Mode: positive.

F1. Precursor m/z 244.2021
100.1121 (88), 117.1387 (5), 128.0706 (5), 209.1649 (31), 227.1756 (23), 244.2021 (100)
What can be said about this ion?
[M+H]+ of C12H25N3O2; best candidate, uncertain: N'-(6-aminohexyl)hexanediamide, NCCCCCCNC(=O)CCCCC(N)=O. Retention time: 1.0 min.
Ranked candidates for C12H25N3O2 [M+H]+: N'-(6-aminohexyl)hexanediamide, NCCCCCCNC(=O)CCCCC(N)=O (0.52); not listed (0.48)
Peak assignments: 244.2021 precursor; 227.1756 C12H23N2O2+; 209.1649 C12H21N2O+; 128.0706 C6H10NO2+; 117.1387 C6H17N2+; 100.1121 C6H14N+

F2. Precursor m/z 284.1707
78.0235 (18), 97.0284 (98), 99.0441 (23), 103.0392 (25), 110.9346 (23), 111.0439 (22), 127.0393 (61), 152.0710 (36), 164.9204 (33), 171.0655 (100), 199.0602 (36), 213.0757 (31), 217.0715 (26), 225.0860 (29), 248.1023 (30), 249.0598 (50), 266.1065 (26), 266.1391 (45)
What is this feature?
Tentative composition C11H26NO7+. This ion alone may not settle the call. Retention time: 0.9 min.
Peak assignments: 171.0655 C8H11O4+; 152.0710 C8H10NO2+; 127.0393 C6H7O3+; 111.0439 C6H7O2+; 103.0392 C4H7O3+; 99.0441 C5H7O2+; 97.0284 C5H5O2+

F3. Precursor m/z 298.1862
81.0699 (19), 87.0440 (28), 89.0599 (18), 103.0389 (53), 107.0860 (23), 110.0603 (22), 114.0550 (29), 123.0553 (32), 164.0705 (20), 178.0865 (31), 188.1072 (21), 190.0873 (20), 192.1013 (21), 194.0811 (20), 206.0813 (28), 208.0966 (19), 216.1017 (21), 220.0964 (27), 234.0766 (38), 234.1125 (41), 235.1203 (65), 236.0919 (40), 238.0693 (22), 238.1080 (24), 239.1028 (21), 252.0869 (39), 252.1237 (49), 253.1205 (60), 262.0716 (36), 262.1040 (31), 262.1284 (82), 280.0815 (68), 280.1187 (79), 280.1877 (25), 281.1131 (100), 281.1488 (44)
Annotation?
Ion formula C12H28NO7+; adduct and structure open. A better scan would help confirm this. Much of the strong signal is not assigned to this ion. Retention time: 2.4 min.

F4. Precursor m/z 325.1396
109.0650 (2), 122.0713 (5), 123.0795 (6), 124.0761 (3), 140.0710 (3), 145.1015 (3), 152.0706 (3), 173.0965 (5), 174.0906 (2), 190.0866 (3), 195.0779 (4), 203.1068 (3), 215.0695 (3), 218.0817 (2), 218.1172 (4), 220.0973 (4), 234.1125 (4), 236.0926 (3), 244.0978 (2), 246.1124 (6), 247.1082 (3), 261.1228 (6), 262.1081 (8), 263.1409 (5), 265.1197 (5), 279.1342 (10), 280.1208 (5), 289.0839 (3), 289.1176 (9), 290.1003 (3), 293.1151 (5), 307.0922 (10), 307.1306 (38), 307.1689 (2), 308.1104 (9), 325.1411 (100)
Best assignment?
Ion formula C15H21N2O6+; adduct and structure open. Retention time: 2.3 min.

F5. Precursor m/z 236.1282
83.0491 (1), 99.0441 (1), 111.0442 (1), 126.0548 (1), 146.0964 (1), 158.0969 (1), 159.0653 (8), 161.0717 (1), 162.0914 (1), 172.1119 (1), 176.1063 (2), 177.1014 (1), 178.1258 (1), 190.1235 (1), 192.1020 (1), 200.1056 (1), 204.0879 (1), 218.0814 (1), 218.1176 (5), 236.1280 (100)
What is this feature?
Tentative composition C13H18NO3+. Retention time: 1.1 min.
Peak assignments: 236.1280 precursor; 218.1176 C13H16NO2+; 192.1020 C11H14NO2+; 190.1235 C12H16NO+; 176.1063 C11H14NO+; 172.1119 C12H14N+; 162.0914 C10H12NO+; 158.0969 C11H12N+; 146.0964 C10H12N+; 126.0548 C6H8NO2+; 111.0442 C6H7O2+; 99.0441 C5H7O2+; 83.0491 C5H7O+

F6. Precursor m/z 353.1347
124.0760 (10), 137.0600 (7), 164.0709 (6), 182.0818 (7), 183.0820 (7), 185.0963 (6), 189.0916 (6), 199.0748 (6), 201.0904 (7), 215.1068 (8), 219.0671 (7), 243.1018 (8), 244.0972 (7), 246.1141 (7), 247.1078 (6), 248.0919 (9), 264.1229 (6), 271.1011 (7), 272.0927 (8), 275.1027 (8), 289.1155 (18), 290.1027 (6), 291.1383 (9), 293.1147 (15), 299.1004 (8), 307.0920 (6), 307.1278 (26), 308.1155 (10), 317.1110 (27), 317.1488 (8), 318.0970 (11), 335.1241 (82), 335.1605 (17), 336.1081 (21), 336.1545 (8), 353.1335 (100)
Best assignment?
Tentative composition C16H21N2O7+. Retention time: 2.5 min.
Peak assignments: 353.1335 precursor; 336.1081 C16H18NO7+; 335.1241 C16H19N2O6+; 318.0970 C16H16NO6+; 307.0920 C14H15N2O6+; 290.1027 C15H16NO5+; 289.1155 C12H19NO7+•; 275.1027 C14H15N2O4+; 272.0927 C15H14NO4+; 264.1229 C14H18NO4+; 248.0919 C13H14NO4+; 247.1078 C13H15N2O3+; 244.0972 C14H14NO3+; 243.1018 C15H15O3+; 215.1068 C14H15O2+; 201.0904 C13H13O2+; 199.0748 C13H11O2+; 189.0916 C12H13O2+; 185.0963 C13H13O+; 182.0818 C9H12NO3+; 164.0709 C9H10NO2+; 137.0600 C8H9O2+; 124.0760 C7H10NO+

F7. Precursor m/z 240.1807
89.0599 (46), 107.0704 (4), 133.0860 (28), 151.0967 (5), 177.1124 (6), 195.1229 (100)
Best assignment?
Likely 3,6,9,12-Tetraoxatetradecan-1-ol, CCOCCOCCOCCOCCO (C10H22O5, [M+NH4]+). Likely class: Organooxygen compounds. Retention time: 1.8 min.
Ranked candidates for C10H22O5 [M+NH4]+: 3,6,9,12-Tetraoxatetradecan-1-ol, CCOCCOCCOCCOCCO (0.73); not listed (0.27)
Peak assignments: 195.1229 C8H19O5+; 177.1124 C8H17O4+; 151.0967 C6H15O4+ (piece *OCCOCCOCCO); 107.0704 C4H11O3+ (piece *OCCOCCO); 89.0599 C4H9O2+

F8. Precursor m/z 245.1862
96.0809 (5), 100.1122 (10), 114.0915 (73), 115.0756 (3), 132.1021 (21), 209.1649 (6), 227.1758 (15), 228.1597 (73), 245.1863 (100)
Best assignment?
Likely N-(6-aminohexanoyl)-6-aminohexanoic acid, NCCCCCC(=O)NCCCCCC(=O)O (C12H24N2O3, [M+H]+). Likely class: Fatty Acyls. Retention time: 2.3 min.
Ranked candidates for C12H24N2O3 [M+H]+: N-(6-aminohexanoyl)-6-aminohexanoic acid, NCCCCCC(=O)NCCCCCC(=O)O (0.74); not listed (0.26)
Peak assignments: 245.1863 precursor; 228.1597 C12H22NO3+; 227.1758 C12H23N2O2+; 209.1649 C12H21N2O+; 132.1021 C6H14NO2+ (piece *NCCCCCC(=O)O); 115.0756 C6H11O2+ (piece *CCCCCC(=O)O); 114.0915 C6H12NO+ (piece *C(=O)CCCCCN); 100.1122 C6H14N+; 96.0809 C6H10N+

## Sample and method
Source given for the study: environmental samples
Mass spectrometer: Q Exactive
Material: reef water dissolved organic matter
Setting: coral reef
Study: Moorea2021 Diel PearlJam Recharge
